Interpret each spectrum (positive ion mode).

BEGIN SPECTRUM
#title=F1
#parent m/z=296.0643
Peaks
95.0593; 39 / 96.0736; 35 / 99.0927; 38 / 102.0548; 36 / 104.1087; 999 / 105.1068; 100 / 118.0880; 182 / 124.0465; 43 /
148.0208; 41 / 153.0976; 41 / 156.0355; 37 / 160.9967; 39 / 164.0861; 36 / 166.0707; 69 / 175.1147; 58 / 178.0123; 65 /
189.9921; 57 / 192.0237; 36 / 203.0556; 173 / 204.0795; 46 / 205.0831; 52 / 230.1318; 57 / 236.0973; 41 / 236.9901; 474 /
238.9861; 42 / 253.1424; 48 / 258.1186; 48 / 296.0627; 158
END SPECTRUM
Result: Ion formula probably C8H20KNO6P+. A better scan would help confirm this. Much of the strong signal is not assigned to this ion. Retention 17 s.

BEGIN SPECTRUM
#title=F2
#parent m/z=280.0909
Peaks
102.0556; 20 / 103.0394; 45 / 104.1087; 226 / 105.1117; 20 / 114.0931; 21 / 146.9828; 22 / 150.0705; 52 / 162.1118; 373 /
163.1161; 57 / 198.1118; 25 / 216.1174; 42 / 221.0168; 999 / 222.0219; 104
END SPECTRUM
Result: Tentatively Glycero-3-phosphocholine, C[N+](C)(C)CCOP(=O)([O-])OCC(O)CO (C8H20NO6P, [M+Na]+). Class: Glycerophospholipids. A better scan would help confirm this. Estimated probability 0.54. Retention 18 s.
Peak formulas, by exact mass: 221.0168 C5H11NaO6P+ (C3H9N lost); 162.1118 C7H16NO3+; 104.1087 C5H14NO+; 103.0394 C4H7O3+
Ranked candidates for C8H20NO6P [M+Na]+: 54% Glycero-3-phosphocholine, C[N+](C)(C)CCOP(=O)([O-])OCC(O)CO; 9% beta-glycerylphosphocholine, C[N+](C)(C)CCOP(=O)([O-])OC(CO)CO; 37% none of these

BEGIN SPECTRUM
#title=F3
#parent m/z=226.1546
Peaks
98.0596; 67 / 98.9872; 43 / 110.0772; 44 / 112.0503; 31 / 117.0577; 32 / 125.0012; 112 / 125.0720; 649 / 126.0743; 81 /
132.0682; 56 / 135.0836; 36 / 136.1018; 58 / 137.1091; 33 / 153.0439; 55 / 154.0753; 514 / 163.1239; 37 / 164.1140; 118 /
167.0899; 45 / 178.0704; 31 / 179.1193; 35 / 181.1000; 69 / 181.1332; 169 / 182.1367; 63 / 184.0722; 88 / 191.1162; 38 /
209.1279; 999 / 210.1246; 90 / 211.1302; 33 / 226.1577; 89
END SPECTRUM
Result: Ion C11H20N3O2+, likely [M+H]+ of C11H19N3O2; structure open. Class: Carboxylic acids and derivatives. Estimated probability 0.84. Retention 25 s.
Peak formulas, by exact mass: 226.1577 C11H20N3O2+ (precursor); 210.1246 C10H16N3O2+ (CH4 lost); 209.1279 C11H17N2O2+ (NH3 lost); 181.1332 C10H17N2O+ (CH3NO lost); 125.0720 C6H9N2O+; 98.0596 C5H8NO+
Ranked candidates for C11H19N3O2 [M+H]+: 39% NCCCCC1NC(=O)C2CCCN2C1=O; 61% none of these

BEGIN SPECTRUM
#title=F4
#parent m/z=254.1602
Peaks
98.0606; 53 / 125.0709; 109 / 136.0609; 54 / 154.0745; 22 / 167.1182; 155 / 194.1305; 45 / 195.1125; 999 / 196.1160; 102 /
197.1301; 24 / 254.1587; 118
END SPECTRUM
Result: Tentatively Verpacamide A, NC(N)=NCCCC1NC(=O)C2CCCN2C1=O or a related isomer (C11H19N5O2, [M+H]+). Class: Carboxylic acids and derivatives. Estimated probability 0.57. Retention 29 s.
Peak formulas, by exact mass: 254.1587 C11H20N5O2+ (precursor); 195.1125 C10H15N2O2+ (CH5N3 lost); 194.1305 C10H16N3O+ (CH4N2O lost); 167.1182 C9H15N2O+ (C2H5N3O lost); 136.0609 C5H6N5+; 125.0709 C6H9N2O+; 98.0606 C5H8NO+
Ranked candidates for C11H19N5O2 [M+H]+: 57% Verpacamide A, NC(N)=NCCCC1NC(=O)C2CCCN2C1=O; 43% none of these

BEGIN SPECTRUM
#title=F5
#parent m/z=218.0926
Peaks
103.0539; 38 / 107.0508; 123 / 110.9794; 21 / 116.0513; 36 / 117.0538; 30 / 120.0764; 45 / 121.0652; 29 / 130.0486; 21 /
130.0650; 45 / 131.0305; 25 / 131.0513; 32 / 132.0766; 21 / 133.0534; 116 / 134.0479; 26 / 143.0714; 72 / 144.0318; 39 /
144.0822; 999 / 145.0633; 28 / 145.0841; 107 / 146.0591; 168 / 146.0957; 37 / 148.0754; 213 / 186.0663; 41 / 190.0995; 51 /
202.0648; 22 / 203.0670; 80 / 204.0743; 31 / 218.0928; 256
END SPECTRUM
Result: Ion formula probably C11H12N3O2+. Estimated probability 0.59. Retention 108 s.
Peak formulas, by exact mass: 218.0928 C11H12N3O2+ (precursor); 190.0995 C10H12N3O+ (CO lost); 186.0663 C10H8N3O+ (CH4O lost); 148.0754 C9H10NO+ (C2H2N2O lost); 146.0591 C9H8NO+ (C2H4N2O lost); 144.0822 C10H10N+ (CH2N2O2 lost); 130.0650 C9H8N+ (C2H4N2O2 lost); 107.0508 C7H7O+

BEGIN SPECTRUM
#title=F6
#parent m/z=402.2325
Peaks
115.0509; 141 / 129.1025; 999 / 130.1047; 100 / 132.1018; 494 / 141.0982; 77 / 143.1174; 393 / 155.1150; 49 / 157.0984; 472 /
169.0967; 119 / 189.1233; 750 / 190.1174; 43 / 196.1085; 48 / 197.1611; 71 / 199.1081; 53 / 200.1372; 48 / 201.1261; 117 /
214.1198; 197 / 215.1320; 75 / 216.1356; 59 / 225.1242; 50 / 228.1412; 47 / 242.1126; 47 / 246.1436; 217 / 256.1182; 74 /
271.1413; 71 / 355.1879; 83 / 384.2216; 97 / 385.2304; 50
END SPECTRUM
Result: Ion formula probably C17H32N5O6+. A better scan would help confirm this. Estimated probability 0.65. Retention 156 s.
Peak formulas, by exact mass: 384.2216 C17H30N5O5+ (H2O lost); 271.1413 C11H19N4O4+; 256.1182 C12H18NO5+; 246.1436 C10H20N3O4+; 242.1126 C10H16N3O4+; 225.1242 C11H17N2O3+; 214.1198 C9H16N3O3+; 199.1081 C9H15N2O3+; 196.1085 C9H14N3O2+; 190.1174 C7H16N3O3+; 189.1233 C8H17N2O3+; 169.0967 C8H13N2O2+; 157.0984 C7H13N2O2+; 143.1174 C7H15N2O+; 132.1018 C6H14NO2+; 129.1025 C6H13N2O+; 115.0509 C4H7N2O2+

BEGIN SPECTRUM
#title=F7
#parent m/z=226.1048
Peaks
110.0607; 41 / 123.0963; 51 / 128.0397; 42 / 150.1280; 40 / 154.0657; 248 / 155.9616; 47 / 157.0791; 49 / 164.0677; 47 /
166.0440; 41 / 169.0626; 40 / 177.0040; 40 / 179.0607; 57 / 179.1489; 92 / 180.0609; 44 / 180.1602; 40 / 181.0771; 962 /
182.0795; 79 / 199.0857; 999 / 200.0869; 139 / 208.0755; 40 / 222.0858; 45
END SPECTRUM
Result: Ion formula probably C9H17NNaO4+. This ion alone may not settle the call. Much of the strong signal is not assigned to this ion. Retention 167 s.

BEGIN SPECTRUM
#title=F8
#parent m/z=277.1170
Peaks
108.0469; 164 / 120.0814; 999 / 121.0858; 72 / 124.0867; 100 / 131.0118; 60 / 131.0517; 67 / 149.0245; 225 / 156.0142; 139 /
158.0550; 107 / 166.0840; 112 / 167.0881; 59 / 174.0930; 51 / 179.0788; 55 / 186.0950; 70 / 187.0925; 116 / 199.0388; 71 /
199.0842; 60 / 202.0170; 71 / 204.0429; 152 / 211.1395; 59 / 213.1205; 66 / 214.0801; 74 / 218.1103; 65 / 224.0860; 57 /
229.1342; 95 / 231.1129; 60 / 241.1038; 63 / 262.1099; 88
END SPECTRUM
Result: Ion formula probably C14H17N2O4+. Class: Carboxylic acids and derivatives. Estimated probability 0.66. Retention 168 s.
Peak formulas, by exact mass: 231.1129 C13H15N2O2+ (CH2O2 lost); 199.0388 C12H7O3+ (C2H10N2O lost); 174.0930 C11H12NO+; 149.0245 C8H5O3+; 120.0814 C8H10N+
Ranked candidates for C14H18N2O5 [M+H-H2O]+: 12% Glutamylphenylalanine, NC(CCC(=O)NC(Cc1ccccc1)C(=O)O)C(=O)O; 88% none of these

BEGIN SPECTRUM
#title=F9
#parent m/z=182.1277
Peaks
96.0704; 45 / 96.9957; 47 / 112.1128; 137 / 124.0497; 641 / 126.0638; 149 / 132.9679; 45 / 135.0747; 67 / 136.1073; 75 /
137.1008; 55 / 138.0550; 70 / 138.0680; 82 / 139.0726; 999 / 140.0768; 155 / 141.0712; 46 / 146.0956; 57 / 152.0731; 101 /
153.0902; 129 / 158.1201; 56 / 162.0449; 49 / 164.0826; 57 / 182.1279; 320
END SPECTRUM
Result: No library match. Tentative formulas, best first: C9H16N3O+ 0.10. Low-mass fragments fit 112.1128 C7H14N+. Retention 170 s.

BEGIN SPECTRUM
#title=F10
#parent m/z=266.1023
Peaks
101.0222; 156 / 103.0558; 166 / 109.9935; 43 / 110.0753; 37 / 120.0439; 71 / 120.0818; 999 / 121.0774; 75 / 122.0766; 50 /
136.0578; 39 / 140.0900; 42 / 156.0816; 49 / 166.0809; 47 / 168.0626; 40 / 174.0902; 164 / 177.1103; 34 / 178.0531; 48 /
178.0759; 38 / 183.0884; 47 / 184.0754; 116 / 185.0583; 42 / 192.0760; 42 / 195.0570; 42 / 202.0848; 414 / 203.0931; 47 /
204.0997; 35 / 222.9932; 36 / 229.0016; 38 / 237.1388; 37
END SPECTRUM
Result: Tentatively N-succinyl-phenylalanine, O=C(O)CCC(=O)NC(Cc1ccccc1)C(=O)O (C13H15NO5, [M+H]+). Class: Carboxylic acids and derivatives. Estimated probability 0.65. Retention 177 s.
Peak formulas, by exact mass: 202.0848 C12H12NO2+ (CH2O2 + H2O lost); 185.0583 C12H9O2+ (CH7NO3 lost); 184.0754 C12H10NO+ (CH6O4 lost); 174.0902 C11H12NO+ (C2H4O4 lost); 156.0816 C11H10N+; 120.0818 C8H10N+; 120.0439 C7H6NO+; 103.0558 C8H7+; 101.0222 C4H5O3+
Ranked candidates for C13H15NO5 [M+H]+: 65% N-succinyl-phenylalanine, O=C(O)CCC(=O)NC(Cc1ccccc1)C(=O)O; 35% none of these

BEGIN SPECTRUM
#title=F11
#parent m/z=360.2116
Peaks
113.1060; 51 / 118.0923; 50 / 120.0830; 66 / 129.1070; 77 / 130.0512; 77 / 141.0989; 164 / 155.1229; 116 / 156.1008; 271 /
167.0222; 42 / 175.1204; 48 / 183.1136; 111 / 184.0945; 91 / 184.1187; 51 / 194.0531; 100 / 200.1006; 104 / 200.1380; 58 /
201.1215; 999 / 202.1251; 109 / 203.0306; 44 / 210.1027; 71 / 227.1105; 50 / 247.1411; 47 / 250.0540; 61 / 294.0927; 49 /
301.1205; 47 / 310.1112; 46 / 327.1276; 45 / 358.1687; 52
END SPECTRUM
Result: Tentatively Asp-Leu-Ile, CCC(C)C(NC(=O)C(CC(C)C)NC(=O)C(N)CC(=O)O)C(=O)O or a related isomer (C16H29N3O6, [M+H]+). Class: Polypeptides. A better scan would help confirm this. Estimated probability 0.51. Retention 184 s.
Peak formulas, by exact mass: 203.0306 C6H7N2O6+; 201.1215 C9H17N2O3+; 200.1380 C9H18N3O2+; 184.0945 C4H14N3O5+; 183.1136 C9H15N2O2+; 156.1008 C8H14NO2+; 130.0512 C5H8NO3+; 113.1060 C6H13N2+
Ranked candidates for C16H29N3O6 [M+H]+: 10% Asp-Ile-Ile, CCC(C)C(NC(=O)C(NC(=O)C(N)CC(=O)O)C(C)CC)C(=O)O; 7% Asp-Leu-Ile, CCC(C)C(NC(=O)C(CC(C)C)NC(=O)C(N)CC(=O)O)C(=O)O; 7% Asp-Leu-Leu, CC(C)CC(NC(=O)C(CC(C)C)NC(=O)C(N)CC(=O)O)C(=O)O; 7% Asp-Ile-Leu, CCC(C)C(NC(=O)C(N)CC(=O)O)C(=O)NC(CC(C)C)C(=O)O; 69% none of these

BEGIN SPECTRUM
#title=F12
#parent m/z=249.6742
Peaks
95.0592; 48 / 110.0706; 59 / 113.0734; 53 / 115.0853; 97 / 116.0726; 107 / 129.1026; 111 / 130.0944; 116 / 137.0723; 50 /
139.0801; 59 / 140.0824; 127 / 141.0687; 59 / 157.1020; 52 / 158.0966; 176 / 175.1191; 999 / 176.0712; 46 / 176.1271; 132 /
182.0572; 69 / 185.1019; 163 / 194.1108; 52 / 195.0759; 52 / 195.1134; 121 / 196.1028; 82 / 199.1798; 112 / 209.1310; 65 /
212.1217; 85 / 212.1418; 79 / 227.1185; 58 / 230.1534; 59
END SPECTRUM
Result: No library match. No confident formula. Retention 200 s.

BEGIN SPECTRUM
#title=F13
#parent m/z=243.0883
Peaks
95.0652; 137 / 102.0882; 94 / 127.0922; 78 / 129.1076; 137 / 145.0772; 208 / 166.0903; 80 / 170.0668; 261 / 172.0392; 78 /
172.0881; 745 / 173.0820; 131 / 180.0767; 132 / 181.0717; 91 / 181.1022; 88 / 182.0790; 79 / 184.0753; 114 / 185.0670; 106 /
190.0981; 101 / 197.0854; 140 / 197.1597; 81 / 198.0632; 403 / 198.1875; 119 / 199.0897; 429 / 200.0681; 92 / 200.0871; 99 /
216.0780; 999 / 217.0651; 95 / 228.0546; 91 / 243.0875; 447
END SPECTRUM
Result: Tentatively lumichrome, Cc1cc2nc3[nH]c(=O)[nH]c(=O)c3nc2cc1C (C12H10N4O2, [M+H]+). Class: Pteridines and derivatives. Estimated probability 0.58. Retention 205 s.
Peak formulas, by exact mass: 243.0875 C12H11N4O2+ (precursor); 216.0780 C11H10N3O2+ (HCN lost); 173.0820 C9H9N4+ (C3H2O2 lost); 172.0881 C10H10N3+ (C2HNO2 lost); 172.0392 C10H6NO2+ (C2H5N3 lost); 145.0772 C9H9N2+ (C3H2N2O2 lost)
Ranked candidates for C12H10N4O2 [M+H]+: 58% lumichrome, Cc1cc2nc3[nH]c(=O)[nH]c(=O)c3nc2cc1C; 4% 9,10-dimethylbenzo[g]pteridine-2,4-dione, Cc1cccc2nc3c(=O)[nH]c(=O)nc-3n(C)c12; 4% 7,9-dimethyl-1H-benzo[g]pteridine-2,4-dione, Cc1cc(C)c2nc3[nH]c(=O)[nH]c(=O)c3nc2c1; 34% none of these

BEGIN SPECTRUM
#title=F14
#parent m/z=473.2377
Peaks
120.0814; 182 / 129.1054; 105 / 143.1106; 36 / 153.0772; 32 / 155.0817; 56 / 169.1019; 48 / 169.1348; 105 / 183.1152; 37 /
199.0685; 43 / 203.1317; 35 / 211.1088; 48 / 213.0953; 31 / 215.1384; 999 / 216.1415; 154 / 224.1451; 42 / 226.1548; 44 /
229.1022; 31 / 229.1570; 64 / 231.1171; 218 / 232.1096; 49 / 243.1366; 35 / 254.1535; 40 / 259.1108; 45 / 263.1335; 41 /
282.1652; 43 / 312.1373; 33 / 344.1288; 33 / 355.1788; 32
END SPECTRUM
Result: Ion C24H33N4O6+, likely [M+H]+ of C24H32N4O6; structure open. A better scan would help confirm this. Estimated probability 0.86. Retention 215 s.
Peak formulas, by exact mass: 282.1652 C10H24N3O6+; 263.1335 C9H19N4O5+; 259.1108 C19H15O+; 231.1171 C18H15+; 226.1548 C11H20N3O2+; 224.1451 C16H18N+; 215.1384 C10H19N2O3+; 211.1088 C10H15N2O3+; 169.1348 C9H17N2O+; 169.1019 C13H13+; 155.0817 C7H11N2O2+; 120.0814 C8H10N+
Ranked candidates for C24H32N4O6 [M+H]+: 14% CC(C)C(NC(=O)C1CCCN1C(=O)C(Cc1ccccc1)NC(=O)C1CCC(=O)N1)C(=O)O (in silico); 86% none of these

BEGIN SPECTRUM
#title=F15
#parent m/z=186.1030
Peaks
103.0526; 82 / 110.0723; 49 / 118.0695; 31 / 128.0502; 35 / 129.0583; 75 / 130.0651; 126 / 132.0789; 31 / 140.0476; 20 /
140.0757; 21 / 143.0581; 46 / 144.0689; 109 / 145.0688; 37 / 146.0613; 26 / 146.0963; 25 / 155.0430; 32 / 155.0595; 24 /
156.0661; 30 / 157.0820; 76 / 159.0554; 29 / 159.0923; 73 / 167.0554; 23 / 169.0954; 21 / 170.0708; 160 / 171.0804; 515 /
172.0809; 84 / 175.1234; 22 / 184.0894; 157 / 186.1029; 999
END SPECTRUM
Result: Ion C11H12N3+, likely [M+H]+ of C11H11N3; structure open. Estimated probability 0.87. Retention 223 s.
Peak formulas, by exact mass: 186.1029 C11H12N3+ (precursor); 170.0708 C10H8N3+ (CH4 lost); 159.0923 C10H11N2+ (HCN lost); 155.0595 C10H7N2+ (CH5N lost); 146.0963 C10H12N+ (CN2 lost); 130.0651 C9H8N+ (C2H4N2 lost); 128.0502 C9H6N+ (C2H6N2 lost); 110.0723 C5H8N3+ (C6H4 lost); 103.0526 C8H7+ (C3H5N3 lost)
Ranked candidates for C11H11N3 [M+H]+: 38% N-methyl-5-phenylpyrimidin-2-amine, CNc1ncc(-c2ccccc2)cn1; 62% none of these

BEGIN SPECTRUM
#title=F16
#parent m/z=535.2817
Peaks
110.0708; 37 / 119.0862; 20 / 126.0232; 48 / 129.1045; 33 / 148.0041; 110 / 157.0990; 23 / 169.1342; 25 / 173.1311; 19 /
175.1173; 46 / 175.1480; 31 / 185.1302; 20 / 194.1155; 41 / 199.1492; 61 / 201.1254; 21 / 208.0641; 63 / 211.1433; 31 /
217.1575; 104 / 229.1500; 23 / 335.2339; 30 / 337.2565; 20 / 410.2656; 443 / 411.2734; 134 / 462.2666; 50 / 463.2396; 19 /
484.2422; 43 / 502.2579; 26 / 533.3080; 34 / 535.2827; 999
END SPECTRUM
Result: Ion formula probably C28H43N2O6S+. This ion alone may not settle the call. Estimated probability 0.70. Retention 225 s.
Peak formulas, by exact mass: 535.2827 C28H43N2O6S+ (precursor); 463.2396 C28H35N2O2S+ (H8O4 lost); 462.2666 C26H40NO4S+ (C2H3NO2 lost); 217.1575 C15H21O+; 211.1433 C11H19N2O2+; 208.0641 C7H14NO4S+; 199.1492 C15H19+; 185.1302 C9H17N2O2+; 175.1480 C13H19+; 173.1311 C13H17+; 169.1342 C9H17N2O+; 126.0232 C2H8NO3S+; 119.0862 C9H11+

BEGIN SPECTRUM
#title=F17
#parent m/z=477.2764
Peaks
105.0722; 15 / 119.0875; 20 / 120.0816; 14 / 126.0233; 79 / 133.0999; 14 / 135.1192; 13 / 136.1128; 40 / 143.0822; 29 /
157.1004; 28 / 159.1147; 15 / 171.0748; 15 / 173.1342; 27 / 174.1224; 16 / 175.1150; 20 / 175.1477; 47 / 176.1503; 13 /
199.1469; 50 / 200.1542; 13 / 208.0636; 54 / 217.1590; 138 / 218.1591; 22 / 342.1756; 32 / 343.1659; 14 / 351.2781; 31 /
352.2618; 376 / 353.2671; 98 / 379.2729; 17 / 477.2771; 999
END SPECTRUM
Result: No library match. Tentative formulas, best first: C26H41N2O4S+ 0.20. Low-mass fragments fit 136.1128 C9H14N+. Retention 230 s.

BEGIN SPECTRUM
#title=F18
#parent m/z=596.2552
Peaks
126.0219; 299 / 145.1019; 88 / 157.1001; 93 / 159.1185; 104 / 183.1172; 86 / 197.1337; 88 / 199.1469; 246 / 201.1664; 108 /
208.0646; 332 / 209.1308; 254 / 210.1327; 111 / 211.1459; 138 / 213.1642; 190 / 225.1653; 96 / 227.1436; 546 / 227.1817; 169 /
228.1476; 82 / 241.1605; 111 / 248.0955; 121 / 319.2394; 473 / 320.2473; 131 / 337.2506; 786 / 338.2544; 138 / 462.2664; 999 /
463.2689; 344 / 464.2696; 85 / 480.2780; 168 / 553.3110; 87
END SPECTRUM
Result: Tentatively 3-Sulfocholyltaurine, CC(CCC(=O)NCCS(=O)(=O)O)C1CCC2C3C(O)CC4CC(OS(=O)(=O)O)CCC4(C)C3CC(O)C12C or a related isomer (C26H45NO10S2, [M+H]+). Class: Steroids and steroid derivatives. Estimated probability 0.52. Retention 236 s.
Peak formulas, by exact mass: 337.2506 C24H33O+; 320.2473 C17H38NS2+; 319.2394 C24H31+; 248.0955 C10H18NO4S+; 227.1436 C16H19O+; 213.1642 C16H21+; 209.1308 C16H17+; 208.0646 C7H14NO4S+; 201.1664 C12H25S+; 199.1469 C15H19+; 197.1337 C15H17+; 183.1172 C14H15+; 159.1185 C12H15+; 157.1001 C12H13+; 145.1019 C11H13+; 126.0219 C2H8NO3S+
Ranked candidates for C26H45NO10S2 [M+H]+: 40% 3-Sulfocholyltaurine, CC(CCC(=O)NCCS(=O)(=O)O)C1CCC2C3C(O)CC4CC(OS(=O)(=O)O)CCC4(C)C3CC(O)C12C; 13% CC(CCC(=O)NCCS(=O)(=O)O)C1CCC2C3C(OS(=O)(=O)O)CC4CC(O)CCC4(C)C3CC(O)C12C; 6% CC(CCC(=O)NCCS(=O)(=O)O)C1CCC2C3C(OS(=O)(=O)O)C(O)C4CC(O)CCC4(C)C3CCC12C; 41% none of these

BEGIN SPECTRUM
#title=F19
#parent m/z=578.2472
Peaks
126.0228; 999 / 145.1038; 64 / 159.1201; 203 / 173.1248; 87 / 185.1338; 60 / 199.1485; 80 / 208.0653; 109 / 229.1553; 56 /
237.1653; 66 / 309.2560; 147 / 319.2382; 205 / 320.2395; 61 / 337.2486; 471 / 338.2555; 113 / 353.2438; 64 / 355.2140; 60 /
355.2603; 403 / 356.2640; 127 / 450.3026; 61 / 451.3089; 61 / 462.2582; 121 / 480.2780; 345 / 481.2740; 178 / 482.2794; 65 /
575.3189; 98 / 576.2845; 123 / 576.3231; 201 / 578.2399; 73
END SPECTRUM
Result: Ion formula probably C26H44NO9S2+. Class: Steroids and steroid derivatives. Estimated probability 0.54. Retention 238 s.
Peak formulas, by exact mass: 578.2399 C26H44NO9S2+ (precursor); 480.2780 C26H42NO5S+ (H2O4S lost); 355.2603 C24H35O2+; 338.2555 C16H36NO6+; 309.2560 C23H33+; 208.0653 C7H14NO4S+; 199.1485 C15H19+; 185.1338 C14H17+; 159.1201 C9H19S+; 145.1038 C8H17S+; 126.0228 C2H8NO3S+

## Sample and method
Source given for the study: animalia
MS platform: maXis
Preparation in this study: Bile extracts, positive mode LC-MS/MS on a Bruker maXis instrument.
Method: positive mode LC-MS/MS, maXis
Material: bile
Project: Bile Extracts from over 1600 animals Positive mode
Tags: Bile Acids, Animals, Bile Salts
Accession: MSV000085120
